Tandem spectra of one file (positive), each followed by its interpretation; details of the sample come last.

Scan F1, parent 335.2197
1) 159.1191/11
2) 171.1165/12 "C13H15+ loss of C7H16O4"
3) 173.1320/44 "C13H17+ loss of C7H14O4"
4) 185.1282/18
5) 191.1453/17
6) 215.1754/17
7) 219.1061/11
8) 227.1767/11 "C17H23+ loss of C3H8O4"
9) 243.1417/12
10) 253.1921/12 "C19H25+ loss of CH6O4"
11) 256.2635/18
12) 271.2054/89 "C19H27O+ loss of CH2O2 + H2O"
13) 272.2106/26
14) 289.2164/18 "C19H29O2+ loss of CH2O2"
15) 300.2872/12
16) 301.2154/24
17) 302.2646/11
18) 305.2151/16
19) 317.2131/100 "C20H29O3+ loss of H2O"
20) 318.2135/30
21) 333.2195/21
22) 335.2229/78
Assignment: Ion C20H31O4+, likely [M+H]+ of C20H30O4; structure open. Retention time: 4.9 min.
Candidates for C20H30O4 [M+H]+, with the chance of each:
  10% C=CC1(C)CCC2(O)C(C1)C(=O)CC1C(C)(C(=O)O)CCCC12C
  90% something else

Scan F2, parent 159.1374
1) 89.0612/16
2) 97.0660/2 "C6H9O+ loss of C3H10O"
3) 97.9914/2
4) 101.0608/2 "C5H9O2+ loss of C4H10"
5) 103.0750/21 "C5H11O2+ loss of C4H8"
6) 112.0805/2
7) 114.0925/2
8) 117.0890/2 "C6H13O2+ loss of C3H6"
9) 121.1014/3
10) 123.1193/3
11) 130.0860/2
12) 133.9882/2
13) 139.0179/2
14) 141.0895/3
15) 141.1305/3
16) 142.1232/3
17) 159.1372/100 "C9H19O2+ precursor"
Assignment: Ion C9H19O2+, likely [M+H]+ of C9H18O2; structure open. A better scan would help confirm this. Retention time: 5.1 min.
Candidates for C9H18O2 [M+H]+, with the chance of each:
  9% 7-methyloctanoic acid, CC(C)CCCCCC(=O)O
  6% Perlargonic acid, CCCCCCCCC(=O)O
  5% 4-Methyl-octanoic Acid, CCCCC(C)CCC(=O)O
  4% 2-methyloctanoic acid, CCCCCCC(C)C(=O)O
  3% 6-methyloctanoic acid, CCC(C)CCCCC(=O)O
  73% something else

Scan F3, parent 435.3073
1) 101.0603/45 "C5H9O2+"
2) 121.1063/13
3) 139.0783/13
4) 157.0988/16
5) 175.1476/25 "C13H19+"
6) 185.1338/28 "C14H17+"
7) 201.1640/15 "C15H21+"
8) 213.1656/13 "C16H21+"
9) 215.1794/17 "C16H23+"
10) 221.1539/17 "C14H21O2+"
11) 228.1228/53
12) 228.2093/13
13) 272.2492/12
14) 295.2480/17
15) 299.2353/13 "C21H31O+ loss of C5H12O4"
16) 353.2748/20
17) 381.2775/77 "C26H37O2+ loss of 3 H2O"
18) 382.3091/13
19) 399.2833/24
20) 417.3021/100 "C26H41O4+ loss of H2O"
21) 418.3055/22
22) 435.3109/75 "C26H43O5+ precursor"
Assignment: Ion formula C26H43O5+; adduct and structure open. A better scan would help confirm this. Retention time: 5.1 min.

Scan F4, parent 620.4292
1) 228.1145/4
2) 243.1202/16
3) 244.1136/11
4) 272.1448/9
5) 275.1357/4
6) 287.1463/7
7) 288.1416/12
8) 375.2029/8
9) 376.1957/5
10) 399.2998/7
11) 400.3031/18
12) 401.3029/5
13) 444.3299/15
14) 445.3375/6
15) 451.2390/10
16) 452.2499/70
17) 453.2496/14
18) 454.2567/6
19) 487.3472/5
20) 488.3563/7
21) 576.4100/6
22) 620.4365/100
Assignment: Candidate ion formulas, none certain: C32H63NO8P+ 0.25. Retention time: 4.9 min.

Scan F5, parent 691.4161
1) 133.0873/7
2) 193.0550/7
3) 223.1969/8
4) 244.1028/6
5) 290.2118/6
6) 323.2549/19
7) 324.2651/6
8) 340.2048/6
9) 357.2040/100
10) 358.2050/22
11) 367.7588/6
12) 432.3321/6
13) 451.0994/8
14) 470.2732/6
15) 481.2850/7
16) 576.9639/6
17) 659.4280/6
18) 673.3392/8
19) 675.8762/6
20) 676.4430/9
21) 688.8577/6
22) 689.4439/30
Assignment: Tentative composition C40H60NaO8+. A better scan would help confirm this. Retention time: 5.1 min.

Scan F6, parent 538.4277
1) 212.2342/1
2) 220.1525/1
3) 238.2518/1 "C16H32N+"
4) 240.2661/1
5) 256.2611/3 "C16H34NO+"
6) 257.2699/1
7) 300.2888/5 "C18H38NO2+"
8) 301.2882/1
9) 344.3176/1 "C20H42NO3+ loss of C8H18O5"
10) 388.3430/27 "C22H46NO4+ loss of C6H14O4"
11) 389.3441/5
12) 390.3504/1
13) 432.3763/1
14) 476.3969/2 "C26H54NO6+ loss of C2H6O2"
15) 477.3974/1
16) 520.4133/1
17) 538.4312/100 "C28H60NO8+ precursor"
Assignment: [M+H]+ of C28H59NO8; probably CCCCCCCCCCCCN(CCOCCOCCOCCO)CCOCCOCCOCCO or a near isomer. Retention time: 4.9 min.
Candidates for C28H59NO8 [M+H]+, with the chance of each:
  72% CCCCCCCCCCCCN(CCOCCOCCOCCO)CCOCCOCCOCCO
  28% something else

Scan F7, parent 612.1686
1) 149.0266/58
2) 193.0522/100
3) 237.0741/60 "C12H13O5+"
4) 238.0749/32
5) 251.0538/31 "C12H11O6+"
6) 286.7015/32
7) 287.1021/41
8) 300.7040/32
9) 357.1757/35
10) 379.1051/34
11) 381.7187/36
12) 385.0924/69 "C20H17O8+"
13) 430.1274/36 "C25H20NO6+ loss of C5H10O7"
14) 509.0962/34
15) 577.1454/77
16) 578.1531/36
17) 595.1447/58 "C30H27O13+ loss of NH3"
18) 609.3177/31
19) 609.3522/47
20) 609.3952/33
21) 609.4446/61
22) 610.3803/68
Assignment: Tentative composition C30H30NO13+. Retention time: 5.1 min.

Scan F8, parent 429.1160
1) 113.0578/3 "C6H9O2+"
2) 149.0193/3
3) 177.0993/3
4) 178.1159/3
5) 193.0485/15 "C10H9O4+"
6) 211.1094/4 "C15H15O+"
7) 237.0721/12
8) 245.1919/3
9) 281.0946/5 "C21H13O+ loss of CH8O8"
10) 341.0642/19 "C18H13O7+ loss of C4H8O2"
11) 345.1973/5
12) 359.0865/3
13) 361.0599/3
14) 368.1946/3
15) 385.0945/36 "C20H17O8+ loss of C2H4O"
16) 385.1695/3
17) 385.2031/4
18) 386.0958/12
19) 387.1780/3
20) 409.1473/4
21) 412.2934/3
22) 429.1165/100 "C22H21O9+ precursor"
Assignment: Tentative composition C22H21O9+. This ion alone may not settle the call. Retention time: 5.1 min.

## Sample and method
MS platform: maXis
Study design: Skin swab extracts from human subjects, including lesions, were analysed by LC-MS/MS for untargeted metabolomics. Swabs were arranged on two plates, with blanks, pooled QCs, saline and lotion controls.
Run details: run type: blank
Project: skin swabs
